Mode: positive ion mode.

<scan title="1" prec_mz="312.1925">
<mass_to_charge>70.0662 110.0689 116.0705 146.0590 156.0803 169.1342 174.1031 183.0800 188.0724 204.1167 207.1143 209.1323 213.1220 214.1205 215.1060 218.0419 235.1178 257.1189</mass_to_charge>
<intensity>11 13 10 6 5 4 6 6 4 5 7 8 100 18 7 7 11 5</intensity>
<annotation>"C4H8N+" "" "C5H10NO2+" "C9H8NO+" "C11H10N+" "C9H17N2O+" "" "C13H11O+" "" "" "C11H15N2O2+" "" "C10H17N2O3+" "" "C14H15O2+" "" "" ""</annotation>
</scan>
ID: Tentatively Val-pro-pro, CC(C)C(N)C(=O)N1CCCC1C(=O)N1CCCC1C(=O)O or a related isomer (C15H25N3O4, [M+H]+). Estimated probability 0.60. Retention 1.9 min.
Possible structures for C15H25N3O4 [M+H]+ (probability): Val-pro-pro, CC(C)C(N)C(=O)N1CCCC1C(=O)N1CCCC1C(=O)O (60%); CCCC(N)C(=O)N1CCCC1C(=O)N1CCCC1C(=O)O (in silico) (3%); other (37%)

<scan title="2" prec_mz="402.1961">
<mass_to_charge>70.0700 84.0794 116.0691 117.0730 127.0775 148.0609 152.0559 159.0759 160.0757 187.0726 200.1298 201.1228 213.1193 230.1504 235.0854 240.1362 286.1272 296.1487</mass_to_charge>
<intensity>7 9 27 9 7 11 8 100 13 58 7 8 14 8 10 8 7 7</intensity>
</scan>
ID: Tentative composition C15H32NO11+. This spectrum alone may not be enough to confirm it. Much of the strong signal is not assigned to this ion. Retention 2.0 min.

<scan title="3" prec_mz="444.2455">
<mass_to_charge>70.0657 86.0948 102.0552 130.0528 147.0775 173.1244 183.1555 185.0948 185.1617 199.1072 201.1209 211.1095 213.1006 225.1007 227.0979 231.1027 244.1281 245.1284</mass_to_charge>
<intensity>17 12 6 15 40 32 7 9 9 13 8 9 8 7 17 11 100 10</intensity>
<annotation>"C4H8N+" "C5H12N+" "C4H8NO2+" "" "C5H11N2O3+" "" "" "C13H13O+" "" "C9H15N2O3+" "" "" "" "" "C5H15N4O6+" "C14H15O3+" "C10H18N3O4+" ""</annotation>
</scan>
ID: C19H34N5O7+; most likely C19H33N5O7 as [M+H]+. No structure assigned. A better scan would help confirm this. Estimated probability 0.86. Retention 2.0 min.
Possible structures for C19H33N5O7 [M+H]+ (probability): CC(C)C(NC(=O)C(N)C(C)O)C(=O)N1CCCC1C(=O)NC(CCC(N)=O)C(=O)O (in silico) (6%); CCC(C)C(NC(=O)C(N)CO)C(=O)N1CCCC1C(=O)NC(CCC(N)=O)C(=O)O (in silico) (4%); other (90%)

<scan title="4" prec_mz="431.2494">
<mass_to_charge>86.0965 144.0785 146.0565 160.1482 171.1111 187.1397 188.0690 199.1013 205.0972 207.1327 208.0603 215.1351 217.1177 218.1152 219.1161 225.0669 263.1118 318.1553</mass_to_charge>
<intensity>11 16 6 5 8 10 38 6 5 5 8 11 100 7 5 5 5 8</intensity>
<annotation>"C5H12N+" "" "C4H8N3O3+" "" "C8H15N2O2+" "" "" "C4H15N4O5+" "C11H13N2O2+" "C8H19N2O4+" "C10H10NO4+" "" "C9H17N2O4+" "" "C17H15+" "C13H9N2O2+" "C11H19O7+" "C14H24NO7+"</annotation>
</scan>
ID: C19H35N4O7+; most likely C19H34N4O7 as [M+H]+. No structure assigned. Class: Polypeptides. A better scan would help confirm this. Estimated probability 0.88. Retention 1.8 min.

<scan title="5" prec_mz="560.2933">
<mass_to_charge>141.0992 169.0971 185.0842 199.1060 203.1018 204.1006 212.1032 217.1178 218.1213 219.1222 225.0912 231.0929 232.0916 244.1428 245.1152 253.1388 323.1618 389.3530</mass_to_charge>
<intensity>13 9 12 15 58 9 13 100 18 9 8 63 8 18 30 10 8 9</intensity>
<annotation>"" "C8H13N2O2+" "" "" "C8H15N2O4+" "C12H14NO2+" "C9H14N3O3+" "C9H17N2O4+" "" "" "C15H13O2+" "" "C8H14N3O5+" "" "" "C9H21N2O6+" "" ""</annotation>
</scan>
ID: C24H42N5O10+; most likely C24H41N5O10 as [M+H]+. No structure assigned. A better scan would help confirm this. Estimated probability 0.92. Retention 2.2 min.
Possible structures for C24H41N5O10 [M+H]+ (probability): CCC(C)C(NC(=O)C(CCC(=O)O)NC(=O)C(N)C(C)O)C(=O)N1CCCC1C(=O)NC(C(=O)O)C(C)O (in silico) (11%); CC(C)CC(NC(=O)C(CCC(=O)O)NC(=O)C(N)C(C)O)C(=O)N1CCCC1C(=O)NC(C(=O)O)C(C)O (in silico) (7%); other (82%)

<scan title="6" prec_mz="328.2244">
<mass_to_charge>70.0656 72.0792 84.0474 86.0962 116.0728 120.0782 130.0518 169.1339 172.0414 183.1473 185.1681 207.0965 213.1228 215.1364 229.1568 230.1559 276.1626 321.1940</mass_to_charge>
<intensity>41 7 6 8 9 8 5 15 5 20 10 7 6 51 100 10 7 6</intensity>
<annotation>"C4H8N+" "C4H10N+" "" "C5H12N+" "" "" "" "C9H17N2O+" "" "C10H19N2O+" "" "" "C10H17N2O3+" "C10H19N2O3+" "" "C15H20NO+" "" ""</annotation>
</scan>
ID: C16H30N3O4+; most likely C16H29N3O4 as [M+H]+. No structure assigned. Estimated probability 0.95. Retention 2.2 min.
Possible structures for C16H29N3O4 [M+H]+ (probability): Diprotin B, CC(C)CC(NC(=O)C1CCCN1C(=O)C(N)C(C)C)C(=O)O (14%); CCC(C)C(NC(=O)C1CCCN1C(=O)C(N)C(C)C)C(=O)O (10%); other (76%)

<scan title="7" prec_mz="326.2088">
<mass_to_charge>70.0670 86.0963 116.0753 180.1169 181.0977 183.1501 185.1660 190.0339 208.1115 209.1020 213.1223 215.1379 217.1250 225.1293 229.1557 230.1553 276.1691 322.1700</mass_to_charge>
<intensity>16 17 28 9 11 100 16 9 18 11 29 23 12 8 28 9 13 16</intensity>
<annotation>"C4H8N+" "C5H12N+" "" "" "C9H13N2O2+" "C10H19N2O+" "C10H21N2O+" "" "C15H14N+" "" "C10H17N2O3+" "C10H19N2O3+" "" "" "C11H21N2O3+" "C15H20NO+" "C15H22N3O2+" ""</annotation>
</scan>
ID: Tentative composition C16H28N3O4+. Possibly formed in the source. Estimated probability 0.56. Retention 2.2 min.

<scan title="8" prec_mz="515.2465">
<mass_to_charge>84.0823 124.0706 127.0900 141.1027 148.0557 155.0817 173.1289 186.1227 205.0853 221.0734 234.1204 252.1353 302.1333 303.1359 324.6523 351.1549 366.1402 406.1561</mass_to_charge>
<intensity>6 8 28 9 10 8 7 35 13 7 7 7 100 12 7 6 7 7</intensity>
<annotation>"C5H10N+" "" "" "C7H13N2O+" "" "C7H11N2O2+" "C8H17N2O2+" "C8H16N3O2+" "" "C14H9N2O+" "C7H16N5O4+" "" "" "" "" "" "C15H20N5O6+" ""</annotation>
</scan>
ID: C21H35N6O9+; most likely C21H34N6O9 as [M+H]+. No structure assigned. Class: Carboxylic acids and derivatives. A better scan would help confirm this. Estimated probability 0.93. Retention 1.9 min.
Possible structures for C21H34N6O9 [M+H]+ (probability): CC(C)C(NC(=O)C(N)CC(N)=O)C(=O)N1CCCC1C(=O)NCC(=O)NC(CCC(=O)O)C(=O)O (in silico) (19%); other (81%)

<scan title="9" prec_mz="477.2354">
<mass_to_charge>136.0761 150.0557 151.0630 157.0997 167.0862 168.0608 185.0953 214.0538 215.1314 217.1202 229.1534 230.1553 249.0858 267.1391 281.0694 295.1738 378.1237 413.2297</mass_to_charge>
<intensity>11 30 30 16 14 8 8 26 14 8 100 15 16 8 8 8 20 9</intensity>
<annotation>"C8H10NO+" "C8H8NO2+" "" "C12H13+" "" "" "C13H13O+" "C9H12NO3S+" "" "" "C11H21N2O3+" "" "" "" "C10H17O7S+" "" "" ""</annotation>
</scan>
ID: C20H37N4O7S+; most likely C20H36N4O7S as [M+H]+. No structure assigned. A better scan would help confirm this. Estimated probability 0.77. Retention 2.1 min.

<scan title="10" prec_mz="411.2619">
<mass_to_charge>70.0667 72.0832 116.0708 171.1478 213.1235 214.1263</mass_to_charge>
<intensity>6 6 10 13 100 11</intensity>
<annotation>"C4H8N+" "" "C5H10NO2+" "C9H19N2O+" "C10H17N2O3+" ""</annotation>
</scan>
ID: [M+H]+ of C20H34N4O5; probably CC(C)C(N)C(=O)NC(C(=O)N1CCCC1C(=O)N1CCCC1C(=O)O)C(C)C or a near isomer. Class: Polypeptides. Estimated probability 0.78. Retention 2.1 min.
Possible structures for C20H34N4O5 [M+H]+ (probability): CC(C)C(N)C(=O)NC(C(=O)N1CCCC1C(=O)N1CCCC1C(=O)O)C(C)C (78%); other (22%)

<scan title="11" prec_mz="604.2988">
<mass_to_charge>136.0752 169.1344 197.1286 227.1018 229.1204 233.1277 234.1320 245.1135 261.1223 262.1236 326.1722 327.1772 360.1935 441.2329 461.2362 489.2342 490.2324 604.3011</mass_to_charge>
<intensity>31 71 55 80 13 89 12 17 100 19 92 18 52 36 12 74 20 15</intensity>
<annotation>"C8H10NO+" "C9H17N2O+" "C10H17N2O2+" "C10H15N2O4+" "" "C13H17N2O2+" "" "C10H17N2O5+" "" "" "" "" "" "" "C23H33N4O6+" "C24H33N4O7+" "" "C29H42N5O9+ precursor"</annotation>
</scan>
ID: [M+H]+ of C29H41N5O9; probably beta-casochemotide-1, CC(C)C(NC(=O)C1CCCN1C(=O)C(N)Cc1ccc(O)cc1)C(=O)NC(CCC(=O)O)C(=O)N1CCCC1C(=O)O or a near isomer. Estimated probability 0.73. Retention 2.3 min.
Possible structures for C29H41N5O9 [M+H]+ (probability): beta-casochemotide-1, CC(C)C(NC(=O)C1CCCN1C(=O)C(N)Cc1ccc(O)cc1)C(=O)NC(CCC(=O)O)C(=O)N1CCCC1C(=O)O (73%); other (27%)

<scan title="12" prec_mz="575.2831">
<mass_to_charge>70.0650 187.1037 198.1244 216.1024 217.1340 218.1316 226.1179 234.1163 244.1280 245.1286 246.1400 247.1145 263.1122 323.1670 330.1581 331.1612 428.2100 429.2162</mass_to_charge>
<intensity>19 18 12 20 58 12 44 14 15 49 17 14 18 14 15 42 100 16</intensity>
<annotation>"C4H8N+" "" "C9H16N3O2+" "C13H14NO2+" "C13H17N2O+" "" "C10H16N3O3+" "" "" "C14H17N2O2+" "" "" "" "" "" "" "" ""</annotation>
</scan>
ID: Tentatively NC(=O)CCC(NC(=O)C1CCCN1C(=O)C1CCCN1C(=O)C(N)Cc1ccccc1)C(=O)NC(CO)C(=O)O or a related isomer (C27H38N6O8, [M+H]+). Class: Polypeptides. A better scan would help confirm this. Estimated probability 0.67. Retention 2.0 min.
Possible structures for C27H38N6O8 [M+H]+ (probability): NC(=O)CCC(NC(=O)C1CCCN1C(=O)C1CCCN1C(=O)C(N)Cc1ccccc1)C(=O)NC(CO)C(=O)O (67%); other (33%)

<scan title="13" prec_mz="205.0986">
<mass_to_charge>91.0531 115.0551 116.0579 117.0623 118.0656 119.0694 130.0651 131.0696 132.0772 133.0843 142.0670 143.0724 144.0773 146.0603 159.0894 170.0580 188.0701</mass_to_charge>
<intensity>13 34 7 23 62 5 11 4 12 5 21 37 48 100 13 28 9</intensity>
<annotation>"C7H7+" "C9H7+" "" "" "C8H8N+ from *c1c[nH]c2ccccc12" "" "C9H8N+ indolylmethyl (quinolinium)" "" "" "" "" "" "" "C9H8NO+" "" "C11H8NO+" "C11H10NO2+"</annotation>
</scan>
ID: Likely Tryptophan, NC(Cc1c[nH]c2ccccc12)C(=O)O (C11H12N2O2, [M+H]+). Estimated probability 0.71. Retention 1.8 min.
Possible structures for C11H12N2O2 [M+H]+ (probability): Tryptophan, NC(Cc1c[nH]c2ccccc12)C(=O)O (71%); other (29%)

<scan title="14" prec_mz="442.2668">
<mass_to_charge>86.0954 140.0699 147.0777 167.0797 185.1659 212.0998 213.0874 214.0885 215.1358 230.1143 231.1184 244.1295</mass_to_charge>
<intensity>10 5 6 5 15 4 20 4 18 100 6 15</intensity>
<annotation>"C5H12N+" "C7H10NO2+" "C5H11N2O3+" "" "C10H21N2O+" "" "C9H13N2O4+" "" "" "C9H16N3O4+" "" "C10H18N3O4+"</annotation>
</scan>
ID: Tentative composition C20H36N5O6+. A better scan would help confirm this. Estimated probability 0.66. Retention 1.8 min.

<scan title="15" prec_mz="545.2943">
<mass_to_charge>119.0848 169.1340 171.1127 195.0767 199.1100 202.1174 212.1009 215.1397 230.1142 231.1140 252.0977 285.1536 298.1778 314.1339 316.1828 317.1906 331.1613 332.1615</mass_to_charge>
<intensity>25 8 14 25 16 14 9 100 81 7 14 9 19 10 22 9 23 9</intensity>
<annotation>"C9H11+" "C9H17N2O+" "C8H15N2O2+" "C9H11N2O3+" "" "C8H16N3O3+" "" "C10H19N2O3+" "C9H16N3O4+" "C13H15N2O2+" "C11H14N3O4+" "" "" "" "C9H26N5O7+" "C12H25N6O4+" "C13H23N4O6+" ""</annotation>
</scan>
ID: C23H41N6O9+; most likely C23H40N6O9 as [M+H]+. No structure assigned. Class: Carboxylic acids and derivatives. A better scan would help confirm this. Estimated probability 0.89. Retention 2.0 min.
Possible structures for C23H40N6O9 [M+H]+ (probability): CC(C)C(NC(=O)C1CCCN1C(=O)C(NC(=O)C(CCC(N)=O)NC(=O)C(N)C(C)O)C(C)O)C(=O)O (in silico) (15%); other (85%)

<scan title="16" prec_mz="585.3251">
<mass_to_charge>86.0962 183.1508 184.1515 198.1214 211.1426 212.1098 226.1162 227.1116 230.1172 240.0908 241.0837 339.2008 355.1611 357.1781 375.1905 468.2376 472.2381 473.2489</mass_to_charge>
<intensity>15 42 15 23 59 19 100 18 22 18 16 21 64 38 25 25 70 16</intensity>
<annotation>"C5H12N+" "C10H19N2O+" "" "" "" "" "" "" "C14H16NO2+" "" "" "" "" "C15H25N4O6+" "" "C22H34N3O8+" "C20H34N5O8+" ""</annotation>
</scan>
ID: Tentative composition C26H45N6O9+. A better scan would help confirm this. Estimated probability 0.63. Retention 2.3 min.

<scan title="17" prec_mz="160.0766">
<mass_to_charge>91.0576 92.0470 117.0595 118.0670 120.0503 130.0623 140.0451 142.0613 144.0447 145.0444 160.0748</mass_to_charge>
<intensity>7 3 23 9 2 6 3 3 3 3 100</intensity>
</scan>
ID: Tentative composition C10H10NO+. A better scan would help confirm this. Retention 2.1 min.

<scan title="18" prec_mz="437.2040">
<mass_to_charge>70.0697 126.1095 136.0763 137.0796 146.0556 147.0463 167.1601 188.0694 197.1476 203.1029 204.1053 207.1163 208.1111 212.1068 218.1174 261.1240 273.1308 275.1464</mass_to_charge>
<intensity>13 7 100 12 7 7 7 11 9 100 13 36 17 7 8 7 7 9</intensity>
<annotation>"" "" "C8H10NO+" "" "C4H8N3O3+" "" "" "C11H10NO2+" "" "C8H15N2O4+" "" "C16H15+" "C15H14N+" "C14H14NO+" "C13H16NO2+" "C14H17N2O3+" "C13H21O6+" "C13H23O6+"</annotation>
</scan>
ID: C20H29N4O7+; most likely C20H28N4O7 as [M+H]+. No structure assigned. Class: Polypeptides. A better scan would help confirm this. Estimated probability 0.91. Retention 1.8 min.
Possible structures for C20H28N4O7 [M+H]+ (probability): CC(NC(=O)C(N)Cc1ccc(O)cc1)C(=O)N1CCCC1C(=O)NC(CO)C(=O)O (in silico) (9%); CC(N)C(=O)NC(Cc1ccc(O)cc1)C(=O)N1CCCC1C(=O)NC(CO)C(=O)O (in silico) (6%); other (85%)

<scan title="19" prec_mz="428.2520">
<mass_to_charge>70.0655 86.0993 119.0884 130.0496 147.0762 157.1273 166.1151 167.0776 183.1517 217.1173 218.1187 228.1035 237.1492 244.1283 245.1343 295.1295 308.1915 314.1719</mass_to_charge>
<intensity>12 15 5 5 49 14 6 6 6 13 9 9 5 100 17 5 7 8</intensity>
<annotation>"C4H8N+" "" "" "C5H8NO3+" "C5H11N2O3+" "" "" "" "" "C9H17N2O4+" "C13H16NO2+" "C14H14NO2+" "C14H21O3+" "C10H18N3O4+" "" "C14H19N2O5+" "C11H26N5O5+" "C14H24N3O5+"</annotation>
</scan>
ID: C19H34N5O6+; most likely C19H33N5O6 as [M+H]+. No structure assigned. Class: Polypeptides. A better scan would help confirm this. Estimated probability 0.90. Retention 2.0 min.
Possible structures for C19H33N5O6 [M+H]+ (probability): CCC(C)C(NC(=O)C(C)N)C(=O)N1CCCC1C(=O)NC(CCC(N)=O)C(=O)O (in silico) (12%); CC(C)CC(NC(=O)C(C)N)C(=O)N1CCCC1C(=O)NC(CCC(N)=O)C(=O)O (in silico) (8%); other (80%)

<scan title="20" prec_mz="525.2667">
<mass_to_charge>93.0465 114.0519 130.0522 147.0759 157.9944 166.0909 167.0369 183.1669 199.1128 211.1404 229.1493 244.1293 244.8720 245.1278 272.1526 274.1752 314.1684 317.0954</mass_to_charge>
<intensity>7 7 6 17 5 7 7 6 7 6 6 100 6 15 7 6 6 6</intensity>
<annotation>"C5H5N2+" "" "" "C5H11N2O3+" "" "" "" "" "" "C6H19N4O4+" "" "C10H18N3O4+" "" "C14H17N2O2+" "C14H18N5O+" "C12H24N3O4+" "" "C12H17N2O8+"</annotation>
</scan>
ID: C23H37N6O8+; most likely C23H36N6O8 as [M+H]+. No structure assigned. Class: Polypeptides. A better scan would help confirm this. Estimated probability 0.79. Retention 2.3 min.

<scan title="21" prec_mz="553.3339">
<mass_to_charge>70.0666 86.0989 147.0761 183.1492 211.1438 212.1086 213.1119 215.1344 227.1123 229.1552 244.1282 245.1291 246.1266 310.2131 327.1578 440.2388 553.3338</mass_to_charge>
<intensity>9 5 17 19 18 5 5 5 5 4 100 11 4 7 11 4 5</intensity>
<annotation>"C4H8N+" "" "C5H11N2O3+" "C10H19N2O+" "C11H19N2O2+" "C14H14NO+" "" "" "" "C11H21N2O3+" "C10H18N3O4+" "" "C18H16N+" "" "C15H23N2O6+" "C21H34N3O7+" "C26H45N6O7+ precursor"</annotation>
</scan>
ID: Tentatively CC(C)CC(N)C(=O)N1CCCC1C(=O)NC(C(=O)N1CCCC1C(=O)NC(CCC(N)=O)C(=O)O)C(C)C or a related isomer (C26H44N6O7, [M+H]+). Estimated probability 0.51. Retention 2.2 min.
Possible structures for C26H44N6O7 [M+H]+ (probability): CC(C)CC(N)C(=O)N1CCCC1C(=O)NC(C(=O)N1CCCC1C(=O)NC(CCC(N)=O)C(=O)O)C(C)C (43%); CCC(C)C(N)C(=O)N1CCCC1C(=O)NC(C(=O)N1CCCC1C(=O)NC(CCC(N)=O)C(=O)O)C(C)C (in silico) (7%); other (50%)

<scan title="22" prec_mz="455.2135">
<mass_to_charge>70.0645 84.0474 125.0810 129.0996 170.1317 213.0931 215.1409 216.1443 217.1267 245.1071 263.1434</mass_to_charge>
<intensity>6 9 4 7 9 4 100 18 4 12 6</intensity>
<annotation>"C4H8N+" "" "C5H9N4+" "" "" "C14H13O2+" "" "" "" "" ""</annotation>
</scan>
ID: C20H31N4O8+; most likely C20H30N4O8 as [M+H]+. No structure assigned. A better scan would help confirm this. Estimated probability 0.82. Retention 2.1 min.
Possible structures for C20H30N4O8 [M+H]+ (probability): CC(C)C(NC(=O)C1CCCN1C(=O)C(CCC(=O)O)NC(=O)C1CCC(=O)N1)C(=O)O (in silico) (13%); other (87%)

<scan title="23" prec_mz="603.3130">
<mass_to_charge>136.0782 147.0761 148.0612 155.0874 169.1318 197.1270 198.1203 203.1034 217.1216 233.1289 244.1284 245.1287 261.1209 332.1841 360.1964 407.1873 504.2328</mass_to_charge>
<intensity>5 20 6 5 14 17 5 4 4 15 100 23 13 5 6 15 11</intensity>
<annotation>"" "C5H11N2O3+" "" "" "" "" "" "" "" "C13H17N2O2+" "C10H18N3O4+" "C14H17N2O2+" "" "" "C24H26NO2+" "" "C25H34N3O8+"</annotation>
</scan>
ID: Tentative composition C29H43N6O8+. A better scan would help confirm this. Estimated probability 0.61. Retention 2.1 min.
Possible structures for C29H42N6O8 [M+H]+ (probability): CC(C)C(N)C(=O)N1CCCC1C(=O)NC(Cc1ccc(O)cc1)C(=O)N1CCCC1C(=O)NC(CCC(N)=O)C(=O)O (21%); CC(C)C(NC(=O)C1CCCN1)C(=O)NC(Cc1ccc(O)cc1)C(=O)NC(CCC(N)=O)C(=O)N1CCCC1C(=O)O (in silico) (3%); other (76%)

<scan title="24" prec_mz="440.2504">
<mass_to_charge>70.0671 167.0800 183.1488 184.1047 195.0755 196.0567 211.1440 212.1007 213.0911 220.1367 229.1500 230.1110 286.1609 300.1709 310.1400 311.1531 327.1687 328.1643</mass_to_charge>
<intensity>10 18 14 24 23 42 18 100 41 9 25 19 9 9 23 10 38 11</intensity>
<annotation>"" "" "C10H19N2O+" "" "C9H11N2O3+" "C4H10N3O6+" "C11H19N2O2+" "" "C14H13O2+" "" "" "" "" "C17H22N3O2+" "C14H20N3O5+" "C17H19N4O2+" "" ""</annotation>
</scan>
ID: Tentative composition C20H34N5O6+. Possibly formed in the source. Estimated probability 0.56. Retention 2.1 min.

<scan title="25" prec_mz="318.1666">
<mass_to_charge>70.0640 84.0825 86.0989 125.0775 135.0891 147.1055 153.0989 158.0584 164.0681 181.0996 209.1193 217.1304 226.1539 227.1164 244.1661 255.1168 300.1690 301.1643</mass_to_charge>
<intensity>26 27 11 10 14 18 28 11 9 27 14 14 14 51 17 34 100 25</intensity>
<annotation>"C4H8N+" "C5H10N+" "" "" "" "" "" "C10H8NO+" "" "" "C12H17O3+" "" "C11H20N3O2+" "" "C11H22N3O3+" "" "" ""</annotation>
</scan>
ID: Tentative composition C13H24N3O6+. This spectrum alone may not be enough to confirm it. Estimated probability 0.65. Retention 2.1 min.
Possible structures for C13H23N3O6 [M+H]+ (probability): Leu-Asp-Ala, CC(C)CC(N)C(=O)NC(CC(=O)O)C(=O)NC(C)C(=O)O (8%); Ile-Asp-Ala, CCC(C)C(N)C(=O)NC(CC(=O)O)C(=O)NC(C)C(=O)O (5%); other (87%)

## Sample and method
Source: Pseudomonas aeruginosa
Acquired on: microTOF LC
Genotype: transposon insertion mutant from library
Strain: PA14
Extract: ethyl acetate/methanol
Data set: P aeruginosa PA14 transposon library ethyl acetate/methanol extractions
